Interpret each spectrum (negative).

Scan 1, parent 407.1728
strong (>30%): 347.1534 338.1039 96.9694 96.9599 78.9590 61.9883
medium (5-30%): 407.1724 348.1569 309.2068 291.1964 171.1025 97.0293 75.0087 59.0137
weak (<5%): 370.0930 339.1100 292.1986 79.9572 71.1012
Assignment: Neutral losses: C2H4O2 to 347.1534. Fragments with one fitting formula: 75.0087 C2H3O3-, 59.0137 C2H3O2-. No formula scored well. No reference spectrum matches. Energy setting: 27.5.

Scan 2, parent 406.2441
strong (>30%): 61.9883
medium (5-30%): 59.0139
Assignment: Fragments with one fitting formula: 59.0139 C2H3O2-. Ranked ion formulas (unconfirmed): C19H36NO8- (score 0.45, explains 78%). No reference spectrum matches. Energy setting: 27.5.

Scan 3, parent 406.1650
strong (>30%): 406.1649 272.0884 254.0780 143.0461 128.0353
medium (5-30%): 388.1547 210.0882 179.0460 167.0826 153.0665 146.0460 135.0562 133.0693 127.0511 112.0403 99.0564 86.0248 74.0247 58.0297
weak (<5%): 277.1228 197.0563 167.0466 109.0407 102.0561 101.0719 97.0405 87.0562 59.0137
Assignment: [M-H]- of C16H29N3O7S; a weak lead is CCCCCC(O)SCC(NC(=O)CCC(N)C(=O)O)C(=O)NCC(=O)O or something close to it. Class: Carboxylic acids and derivatives. Estimated probability 0.52. Energy setting: 27.5.
Peak assignments: 58.0297: C2H4NO-; 74.0247: C2H4NO2-; 86.0248: C3H4NO2-; 87.0562: C3H7N2O-; 97.0405: C4H5N2O-; 99.0564: C4H7N2O-; 101.0719: C4H9N2O-; 102.0561: C4H8NO2-; 109.0407: C5H5N2O-; 112.0403: C5H6NO2-; 127.0511: C5H7N2O2-; 128.0353: C5H6NO3-; 133.0693: C6H13OS-; 135.0562: C7H7N2O-; 143.0461: C5H7N2O3-; 146.0460: C5H8NO4-; 153.0665: C7H9N2O2-; 167.0826: C8H11N2O2-; 179.0460: C8H7N2O3-; 197.0563: C8H9N2O4-; 210.0882: C9H12N3O3- (C7H16O4S lost); 254.0780: C10H12N3O5- (C6H16O2S lost); 388.1547: C16H26N3O6S- (H2O lost); 406.1649: C16H28N3O7S- (precursor)

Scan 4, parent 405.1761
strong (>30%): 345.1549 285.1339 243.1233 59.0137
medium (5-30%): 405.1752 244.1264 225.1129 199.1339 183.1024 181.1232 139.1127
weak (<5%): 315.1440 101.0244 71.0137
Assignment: Ion formula C18H29O10-; adduct and structure open. Energy setting: 27.5.

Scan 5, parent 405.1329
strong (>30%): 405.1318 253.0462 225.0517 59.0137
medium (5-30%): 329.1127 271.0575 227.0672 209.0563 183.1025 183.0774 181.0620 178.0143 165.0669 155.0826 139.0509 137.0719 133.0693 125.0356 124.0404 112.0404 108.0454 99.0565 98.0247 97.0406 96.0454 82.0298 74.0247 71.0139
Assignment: Fragments with one fitting formula: 155.0826 C7H11N2O2-, 125.0356 C5H5N2O2-, 124.0404 C6H6NO2-, 112.0404 C5H6NO2-, 108.0454 C6H6NO-, 99.0565 C4H7N2O-, 98.0247 C4H4NO2-, 97.0406 C4H5N2O-, 96.0454 C5H6NO-, 82.0298 C4H4NO-, 74.0247 C2H4NO2-, 71.0139 C3H3O2-, 59.0137 C2H3O2-. No formula scored well. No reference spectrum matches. Energy setting: 27.5.

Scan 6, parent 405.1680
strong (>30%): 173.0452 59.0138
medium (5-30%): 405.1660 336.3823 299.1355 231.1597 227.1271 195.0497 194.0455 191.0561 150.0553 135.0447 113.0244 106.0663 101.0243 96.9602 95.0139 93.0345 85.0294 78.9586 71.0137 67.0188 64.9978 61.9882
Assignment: Fragments with one fitting formula: 113.0244 C5H5O3-, 106.0663 C7H8N-, 101.0243 C4H5O3-, 95.0139 C5H3O2-, 93.0345 C6H5O-, 85.0294 C4H5O2-, 71.0137 C3H3O2-, 67.0188 C4H3O-, 59.0138 C2H3O2-. No formula scored well. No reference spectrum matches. Energy setting: 27.5.

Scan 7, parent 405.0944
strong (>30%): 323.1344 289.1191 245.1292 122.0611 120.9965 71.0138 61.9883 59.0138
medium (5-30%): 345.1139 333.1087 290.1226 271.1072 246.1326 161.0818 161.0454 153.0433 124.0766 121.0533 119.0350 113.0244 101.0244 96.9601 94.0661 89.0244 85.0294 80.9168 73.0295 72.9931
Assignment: Fragments with one fitting formula: 122.0611 C7H8NO-, 113.0244 C5H5O3-, 101.0244 C4H5O3-, 94.0661 C6H8N-, 89.0244 C3H5O3-, 85.0294 C4H5O2-, 73.0295 C3H5O2-, 72.9931 C2HO3-, 71.0138 C3H3O2-, 59.0138 C2H3O2-. No formula scored well. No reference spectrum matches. Energy setting: 27.5.

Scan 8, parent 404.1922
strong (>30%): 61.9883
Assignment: Ranked ion formulas (unconfirmed): C18H30NO9- (score 0.83, explains 82%). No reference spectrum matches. Energy setting: 27.5.

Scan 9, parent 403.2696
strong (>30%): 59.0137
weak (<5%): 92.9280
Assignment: Tentative composition C21H39O7-. Estimated probability 0.81. Energy setting: 27.5.
Peak assignments: 59.0137: C2H3O2-

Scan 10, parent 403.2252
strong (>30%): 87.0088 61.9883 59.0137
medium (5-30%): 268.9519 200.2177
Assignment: Fragments with one fitting formula: 87.0088 C3H3O3-, 59.0137 C2H3O2-. Ranked ion formulas (unconfirmed): C22H31N2O5- (score 0.09, explains 73%). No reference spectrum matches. Energy setting: 27.5.

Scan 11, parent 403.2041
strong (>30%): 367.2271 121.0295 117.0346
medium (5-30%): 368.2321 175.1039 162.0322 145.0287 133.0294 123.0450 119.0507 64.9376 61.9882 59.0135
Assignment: Tentative composition C24H32ClO3-. Estimated probability 0.89. Energy setting: 27.5.
Peak assignments: 59.0135: C2H3O2-; 117.0346: C8H5O-; 119.0507: C8H7O-; 121.0295: C7H5O2-; 123.0450: C7H7O2-; 133.0294: C8H5O2-; 162.0322: C9H6O3-•

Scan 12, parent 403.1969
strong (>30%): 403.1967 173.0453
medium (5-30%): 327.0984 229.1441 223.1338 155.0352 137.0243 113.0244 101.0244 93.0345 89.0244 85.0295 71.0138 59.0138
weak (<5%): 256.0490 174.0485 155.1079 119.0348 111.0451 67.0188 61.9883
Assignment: Fragments with one fitting formula: 155.0352 C7H7O4-, 137.0243 C7H5O3-, 113.0244 C5H5O3-, 101.0244 C4H5O3-, 93.0345 C6H5O-, 89.0244 C3H5O3-, 85.0295 C4H5O2-, 71.0138 C3H3O2-, 59.0138 C2H3O2-. No formula scored well. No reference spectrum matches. Energy setting: 27.5.

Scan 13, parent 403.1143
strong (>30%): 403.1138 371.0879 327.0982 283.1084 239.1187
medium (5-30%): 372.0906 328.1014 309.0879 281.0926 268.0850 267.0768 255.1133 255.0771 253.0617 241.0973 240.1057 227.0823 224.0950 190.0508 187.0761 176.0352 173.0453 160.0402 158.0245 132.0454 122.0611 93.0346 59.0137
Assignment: C19H19N2O8-; most likely C19H20N2O8 as [M-H]-. No structure assigned. Energy setting: 27.5.

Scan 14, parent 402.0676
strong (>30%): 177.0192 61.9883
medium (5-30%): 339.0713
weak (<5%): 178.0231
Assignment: Tentative composition C15H16NO12-. Estimated probability 0.57. Energy setting: 27.5.
Peak assignments: 177.0192: C9H5O4-

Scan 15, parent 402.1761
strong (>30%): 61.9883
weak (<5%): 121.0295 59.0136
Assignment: Ranked ion formulas (unconfirmed): C18H28NO9- (score 0.27, explains 69%). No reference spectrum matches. Energy setting: 27.5.

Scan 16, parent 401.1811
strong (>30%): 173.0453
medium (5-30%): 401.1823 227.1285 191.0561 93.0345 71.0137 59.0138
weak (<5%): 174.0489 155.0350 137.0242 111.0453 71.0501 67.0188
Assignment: Fragments with one fitting formula: 93.0345 C6H5O-, 71.0137 C3H3O2-, 59.0138 C2H3O2-. No formula scored well. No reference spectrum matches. Energy setting: 27.5.

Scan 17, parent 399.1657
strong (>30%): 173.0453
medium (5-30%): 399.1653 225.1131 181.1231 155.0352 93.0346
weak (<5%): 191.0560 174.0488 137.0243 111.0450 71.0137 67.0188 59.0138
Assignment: Fragments with one fitting formula: 155.0352 C7H7O4-, 93.0346 C6H5O-. No formula scored well. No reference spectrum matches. Energy setting: 27.5.

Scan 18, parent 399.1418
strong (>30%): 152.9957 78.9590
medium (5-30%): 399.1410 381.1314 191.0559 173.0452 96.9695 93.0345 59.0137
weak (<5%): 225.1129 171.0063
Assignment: C15H28O10P-; most likely C15H29O10P as [M-H]-. No structure assigned. Estimated probability 0.77. Energy setting: 27.5.
Peak assignments: 59.0137: C2H3O2-; 78.9590: O3P-; 93.0345: C6H5O-; 96.9695: H2O4P-; 152.9957: C3H6O5P-; 171.0063: C3H8O6P-; 173.0452: C7H9O5-; 191.0559: C7H11O6-; 225.1129: C12H17O4- (C3H11O6P lost); 399.1410: C15H28O10P- (precursor)

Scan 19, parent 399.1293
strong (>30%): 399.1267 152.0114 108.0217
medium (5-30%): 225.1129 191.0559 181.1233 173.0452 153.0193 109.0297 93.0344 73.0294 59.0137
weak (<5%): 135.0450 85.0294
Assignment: Fragments with one fitting formula: 109.0297 C6H5O2-, 93.0344 C6H5O-, 73.0294 C3H5O2-, 59.0137 C2H3O2-. Ranked ion formulas (unconfirmed): C12H24N4O9P- (score 0.12, explains 98%). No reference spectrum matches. Energy setting: 27.5.

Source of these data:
Source given for the study: Calystegia hederacea
MS platform: Q Exactive
Data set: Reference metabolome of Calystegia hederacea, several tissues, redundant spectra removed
